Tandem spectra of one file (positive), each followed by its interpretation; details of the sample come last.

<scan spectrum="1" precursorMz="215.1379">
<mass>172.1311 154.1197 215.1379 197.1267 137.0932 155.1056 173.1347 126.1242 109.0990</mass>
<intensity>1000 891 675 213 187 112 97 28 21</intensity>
<ion>"C9H18NO2+" "" "C10H19N2O3+ (precursor)" "C10H17N2O2+" "C4H13N2O3+" "C9H15O2+" "" "" ""</ion>
</scan>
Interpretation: [M+H]+ of C10H18N2O3; a weak lead is Dethiobiotin, CC1NC(=O)NC1CCCCCC(=O)O or something close to it. tR 2.5 min.
Structure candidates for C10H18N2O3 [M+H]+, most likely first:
  Dethiobiotin, CC1NC(=O)NC1CCCCCC(=O)O 39%
  2-[1-[(carbamoylamino)methyl]cyclohexyl]acetic acid, NC(=O)NCC1(CC(=O)O)CCCCC1 16%
  none of these 45%

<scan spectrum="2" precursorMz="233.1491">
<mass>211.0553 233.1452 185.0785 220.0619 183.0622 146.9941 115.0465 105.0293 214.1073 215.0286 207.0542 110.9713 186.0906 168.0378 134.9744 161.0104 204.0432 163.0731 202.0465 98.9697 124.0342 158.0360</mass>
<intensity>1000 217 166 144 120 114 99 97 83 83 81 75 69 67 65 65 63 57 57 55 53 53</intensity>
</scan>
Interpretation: Best ion formula, uncertain: C10H21N2O4+. Another ion of the same compound would help confirm this. tR 2.2 min.

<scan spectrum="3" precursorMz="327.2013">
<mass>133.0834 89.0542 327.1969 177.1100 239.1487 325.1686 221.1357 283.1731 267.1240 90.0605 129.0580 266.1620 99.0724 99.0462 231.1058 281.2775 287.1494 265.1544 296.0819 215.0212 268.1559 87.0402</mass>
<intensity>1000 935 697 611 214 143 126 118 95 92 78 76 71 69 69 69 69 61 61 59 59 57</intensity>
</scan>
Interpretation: Best ion formula, uncertain: C14H31O8+. tR 2.3 min.

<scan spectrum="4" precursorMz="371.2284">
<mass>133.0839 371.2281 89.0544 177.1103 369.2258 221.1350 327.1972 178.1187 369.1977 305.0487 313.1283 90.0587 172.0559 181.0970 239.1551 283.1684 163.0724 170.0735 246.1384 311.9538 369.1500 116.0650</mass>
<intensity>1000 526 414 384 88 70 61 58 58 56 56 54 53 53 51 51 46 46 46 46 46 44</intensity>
<ion>"C6H13O3+" "" "" "C8H17O4+" "" "C10H21O5+" "C14H31O8+" "" "" "" "" "" "" "" "" "" "" "" "" "" "" ""</ion>
</scan>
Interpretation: Ion formula C16H35O9+; adduct and structure open. A better scan would help confirm this. tR 2.4 min.

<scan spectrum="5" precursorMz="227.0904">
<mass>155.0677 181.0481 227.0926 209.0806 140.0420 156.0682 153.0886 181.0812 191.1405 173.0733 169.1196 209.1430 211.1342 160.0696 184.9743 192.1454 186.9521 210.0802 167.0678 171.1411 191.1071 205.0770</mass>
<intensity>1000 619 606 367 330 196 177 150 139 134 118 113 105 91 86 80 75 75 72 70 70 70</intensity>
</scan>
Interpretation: C11H15O5+; most likely C11H14O5 as [M+H]+. No structure assigned. Much of the strong signal is not assigned to this ion. tR 2.4 min.

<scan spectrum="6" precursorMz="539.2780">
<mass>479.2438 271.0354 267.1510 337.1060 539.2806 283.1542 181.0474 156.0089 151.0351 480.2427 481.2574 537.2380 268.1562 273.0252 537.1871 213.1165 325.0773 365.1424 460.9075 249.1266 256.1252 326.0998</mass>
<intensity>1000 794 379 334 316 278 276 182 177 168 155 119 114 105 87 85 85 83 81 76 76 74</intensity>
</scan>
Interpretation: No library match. Candidate ion formulas, none certain: C27H43N2O7S+ (score 0.11, explains 86%). tR 2.4 min.

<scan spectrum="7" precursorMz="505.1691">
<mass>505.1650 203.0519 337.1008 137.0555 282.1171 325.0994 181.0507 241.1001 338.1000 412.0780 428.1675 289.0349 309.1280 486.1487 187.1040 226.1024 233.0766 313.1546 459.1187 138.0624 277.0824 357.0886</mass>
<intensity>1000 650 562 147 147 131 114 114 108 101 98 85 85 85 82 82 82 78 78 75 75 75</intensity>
<ion>"C23H30NaO11+ (precursor)" "C6H12NaO6+" "C18H18NaO5+" "C6H10NaO2+" "" "" "C9H9O4+" "" "" "" "" "C14H9O7+" "C14H22NaO6+" "" "" "" "C11H14NaO4+" "" "" "" "" ""</ion>
</scan>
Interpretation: C23H30NaO11+; most likely C23H30O11 as [M+Na]+. No structure assigned. A better scan would help confirm this. tR 2.2 min.
Structure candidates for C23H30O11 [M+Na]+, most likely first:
  Hovetrichoside A, COc1cc(C(CO)C(OC2OC(CO)C(O)C(O)C2O)c2ccc(O)c(OC)c2)ccc1O 10%
  none of these 90%

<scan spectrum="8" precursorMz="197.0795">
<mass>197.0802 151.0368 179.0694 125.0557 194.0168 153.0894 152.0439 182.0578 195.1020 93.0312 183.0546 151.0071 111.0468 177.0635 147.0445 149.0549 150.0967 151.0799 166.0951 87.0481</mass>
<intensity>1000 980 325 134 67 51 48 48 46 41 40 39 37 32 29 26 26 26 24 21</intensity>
<ion>"C10H13O4+ (precursor)" "C8H7O3+" "C10H11O3+" "" "" "C9H13O2+" "" "" "" "" "" "" "" "" "" "" "" "" "" ""</ion>
</scan>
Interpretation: C10H13O4+; most likely C10H12O4 as [M+H]+. No structure assigned. A better scan would help confirm this. tR 2.3 min.
Structure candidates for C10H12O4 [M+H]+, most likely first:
  beta-Hydroxypropiovanillone, COc1cc(C(=O)CCO)ccc1O 28%
  Ethyl vanillate, CCOC(=O)c1ccc(O)c(OC)c1 4%
  2,4'-dihydroxy-3'-methoxypropiophenone, COc1cc(C(=O)C(C)O)ccc1O 3%
  none of these 65%

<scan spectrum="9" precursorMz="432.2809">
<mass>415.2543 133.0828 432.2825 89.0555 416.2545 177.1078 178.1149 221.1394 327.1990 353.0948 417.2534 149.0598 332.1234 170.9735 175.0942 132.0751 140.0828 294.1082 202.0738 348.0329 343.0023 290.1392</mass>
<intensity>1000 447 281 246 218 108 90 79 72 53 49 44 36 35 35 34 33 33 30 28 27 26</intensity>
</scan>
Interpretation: Ion formula C18H42NO10+; adduct and structure open. Another ion of the same compound would help confirm this. tR 2.5 min.

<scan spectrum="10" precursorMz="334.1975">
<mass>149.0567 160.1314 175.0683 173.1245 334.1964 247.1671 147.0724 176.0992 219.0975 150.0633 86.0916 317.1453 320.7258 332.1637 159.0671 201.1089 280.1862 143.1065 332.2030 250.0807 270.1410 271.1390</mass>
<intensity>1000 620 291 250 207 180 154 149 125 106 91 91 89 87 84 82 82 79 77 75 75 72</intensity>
<ion>"C4H9N2O4+" "C8H18NO2+" "" "" "C14H28N3O6+ (precursor)" "" "" "" "C8H15N2O5+" "" "" "" "" "" "" "" "C11H26N3O5+" "C8H15O2+" "" "" "C12H20N3O4+" ""</ion>
</scan>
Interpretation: C14H28N3O6+; most likely C14H27N3O6 as [M+H]+. No structure assigned. A better scan would help confirm this. tR 2.5 min.
Structure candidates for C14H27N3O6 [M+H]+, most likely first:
  CCOC(=O)C(CC(C)C)NC(=O)C(CO)NC(=O)C(N)CO (in silico) 11%
  none of these 89%

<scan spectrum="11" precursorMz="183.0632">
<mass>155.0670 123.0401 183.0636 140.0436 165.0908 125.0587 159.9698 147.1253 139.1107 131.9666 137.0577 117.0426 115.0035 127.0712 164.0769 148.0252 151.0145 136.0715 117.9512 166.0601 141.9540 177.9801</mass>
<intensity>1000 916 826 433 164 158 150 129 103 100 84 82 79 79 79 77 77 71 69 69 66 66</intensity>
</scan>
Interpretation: Likely Syringaldehyde, COc1cc(C=O)cc(OC)c1O (C9H10O4, [M+H]+). tR 2.6 min.

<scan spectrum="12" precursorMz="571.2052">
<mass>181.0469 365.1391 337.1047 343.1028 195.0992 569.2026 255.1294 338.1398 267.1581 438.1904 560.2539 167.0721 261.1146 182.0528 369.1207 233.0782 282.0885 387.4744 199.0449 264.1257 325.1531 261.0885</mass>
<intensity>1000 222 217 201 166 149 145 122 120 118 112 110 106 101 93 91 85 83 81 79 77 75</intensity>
<ion>"C9H9O4+" "C15H25O10+" "" "C15H19O9+" "C11H15O3+" "" "" "" "C15H23O4+" "" "" "" "" "" "" "C13H13O4+" "" "" "C5H11O8+" "" "" "C18H13O2+"</ion>
</scan>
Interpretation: C26H35O14+; most likely C26H34O14 as [M+H]+. No structure assigned. A better scan would help confirm this. tR 2.5 min.

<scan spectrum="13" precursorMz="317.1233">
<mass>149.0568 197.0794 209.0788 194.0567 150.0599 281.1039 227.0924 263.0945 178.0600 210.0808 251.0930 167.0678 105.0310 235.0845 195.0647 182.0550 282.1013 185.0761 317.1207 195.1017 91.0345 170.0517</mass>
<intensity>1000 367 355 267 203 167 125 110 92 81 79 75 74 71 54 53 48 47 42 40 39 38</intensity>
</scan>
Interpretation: Ion formula C14H21O8+; adduct and structure open. A better scan would help confirm this. tR 2.3 min.

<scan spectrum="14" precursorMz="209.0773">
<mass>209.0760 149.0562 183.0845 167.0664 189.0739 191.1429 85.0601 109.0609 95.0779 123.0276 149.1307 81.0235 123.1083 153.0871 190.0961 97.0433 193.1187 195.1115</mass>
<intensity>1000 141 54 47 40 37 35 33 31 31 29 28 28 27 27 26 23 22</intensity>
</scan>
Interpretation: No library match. No formula scored well. Precursor loses C2H2O to 167.0664, C2H4O2 to 149.0562. tR 2.4 min.

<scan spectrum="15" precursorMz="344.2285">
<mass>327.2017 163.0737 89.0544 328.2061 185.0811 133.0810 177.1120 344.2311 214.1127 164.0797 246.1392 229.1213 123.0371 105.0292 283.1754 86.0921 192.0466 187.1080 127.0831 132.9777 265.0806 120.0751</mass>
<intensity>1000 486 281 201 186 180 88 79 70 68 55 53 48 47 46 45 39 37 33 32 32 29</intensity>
<ion>"C14H31O8+" "C10H11O2+" "" "" "C9H13O4+" "" "C8H17O4+ from *CCOCCOCCOCCO" "" "" "" "" "" "" "" "C12H27O7+ from *OCCOCCOCCOCCOCCOCCO" "" "" "" "" "" "" ""</ion>
</scan>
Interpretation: Best structure, with high confidence: heptaethylene glycol, OCCOCCOCCOCCOCCOCCOCCO (C14H30O8, [M+NH4]+). A better scan would help confirm this. tR 2.3 min.
Structure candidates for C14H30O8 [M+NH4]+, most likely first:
  heptaethylene glycol, OCCOCCOCCOCCOCCOCCOCCO 90%
  none of these 10%

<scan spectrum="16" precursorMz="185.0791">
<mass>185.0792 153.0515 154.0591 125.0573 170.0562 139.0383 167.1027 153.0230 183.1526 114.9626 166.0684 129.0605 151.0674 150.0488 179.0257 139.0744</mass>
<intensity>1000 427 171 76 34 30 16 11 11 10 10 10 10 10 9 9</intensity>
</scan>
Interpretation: Ion formula C9H13O4+; adduct and structure open. A better scan would help confirm this. tR 2.3 min.

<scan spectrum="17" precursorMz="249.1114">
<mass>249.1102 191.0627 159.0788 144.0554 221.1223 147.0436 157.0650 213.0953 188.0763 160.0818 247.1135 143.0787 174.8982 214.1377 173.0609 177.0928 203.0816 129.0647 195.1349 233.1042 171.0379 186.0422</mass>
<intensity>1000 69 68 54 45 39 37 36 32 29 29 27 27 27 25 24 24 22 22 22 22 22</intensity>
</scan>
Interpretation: Best ion formula, uncertain: C14H17O4+. tR 2.5 min.

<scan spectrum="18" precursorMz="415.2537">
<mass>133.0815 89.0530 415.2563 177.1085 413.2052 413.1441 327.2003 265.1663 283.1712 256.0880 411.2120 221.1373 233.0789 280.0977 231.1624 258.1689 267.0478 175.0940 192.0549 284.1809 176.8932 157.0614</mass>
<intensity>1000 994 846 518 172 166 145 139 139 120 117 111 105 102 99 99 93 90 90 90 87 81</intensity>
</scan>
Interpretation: Ion formula C18H39O10+; adduct and structure open. A better scan would help confirm this. Much of the strong signal is not assigned to this ion. tR 2.5 min.

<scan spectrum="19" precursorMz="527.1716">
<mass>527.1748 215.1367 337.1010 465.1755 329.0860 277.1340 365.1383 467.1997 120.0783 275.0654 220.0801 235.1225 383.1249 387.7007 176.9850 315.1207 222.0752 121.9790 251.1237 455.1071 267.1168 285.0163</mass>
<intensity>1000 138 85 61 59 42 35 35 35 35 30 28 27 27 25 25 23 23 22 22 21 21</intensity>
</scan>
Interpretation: Best ion formula, uncertain: C22H32NaO13+. Another ion of the same compound would help confirm this. tR 2.4 min.

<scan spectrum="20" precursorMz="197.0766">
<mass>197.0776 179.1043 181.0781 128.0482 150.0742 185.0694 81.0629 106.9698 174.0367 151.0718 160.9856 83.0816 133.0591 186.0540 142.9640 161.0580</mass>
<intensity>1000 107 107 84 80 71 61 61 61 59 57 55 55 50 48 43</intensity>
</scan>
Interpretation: Ion formula C8H14NaO4+; adduct and structure open. Another ion of the same compound would help confirm this. tR 2.6 min.

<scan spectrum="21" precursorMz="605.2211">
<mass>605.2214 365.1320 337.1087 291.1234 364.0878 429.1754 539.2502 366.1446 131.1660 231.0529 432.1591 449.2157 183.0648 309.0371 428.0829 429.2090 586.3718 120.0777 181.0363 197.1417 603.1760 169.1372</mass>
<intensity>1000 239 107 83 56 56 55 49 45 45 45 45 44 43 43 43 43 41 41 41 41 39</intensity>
<ion>"C28H38NaO13+ (precursor)" "C20H22NaO5+" "" "C16H19O5+" "" "" "" "" "" "" "" "" "C9H11O4+" "" "" "" "" "" "" "" "" ""</ion>
</scan>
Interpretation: [M+Na]+ of C28H38O13; a weak lead is Lyoniresinol 9'-glucoside, COc1cc(C2c3c(cc(OC)c(O)c3OC)CC(CO)C2COC2OC(CO)C(O)C(O)C2O)cc(OC)c1O or something close to it. A better scan would help confirm this. tR 2.5 min.
Structure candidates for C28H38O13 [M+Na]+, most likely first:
  Lyoniresinol 9'-glucoside, COc1cc(C2c3c(cc(OC)c(O)c3OC)CC(CO)C2COC2OC(CO)C(O)C(O)C2O)cc(OC)c1O 53%
  none of these 47%

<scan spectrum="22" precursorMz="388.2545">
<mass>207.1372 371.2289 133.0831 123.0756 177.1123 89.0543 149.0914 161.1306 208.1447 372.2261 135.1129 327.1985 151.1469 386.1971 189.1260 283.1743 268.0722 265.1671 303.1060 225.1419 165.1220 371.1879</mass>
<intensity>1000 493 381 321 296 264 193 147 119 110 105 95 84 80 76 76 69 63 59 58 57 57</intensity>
<ion>"C13H19O2+" "C16H35O9+" "" "" "C8H17O4+ from *CCOCCOCCOCCO" "" "" "C12H17+" "" "" "" "C14H31O8+ from *OCCOCCOCCOCCOCCOCCOCCO" "C11H19+" "" "C13H17O+" "C12H27O7+ from *OCCOCCOCCOCCOCCOCCO" "" "" "" "" "" ""</ion>
</scan>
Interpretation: Likely Octaethylene glycol, OCCOCCOCCOCCOCCOCCOCCOCCO (C16H34O9, [M+NH4]+). Class: Organooxygen compounds. tR 2.4 min.
Structure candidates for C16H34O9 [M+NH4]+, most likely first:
  Octaethylene glycol, OCCOCCOCCOCCOCCOCCOCCOCCO 80%
  none of these 20%

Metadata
Species: Homo sapiens
MS platform: maXis
Material: skin
Clinical group: healthy
Title: DrugMetabolism
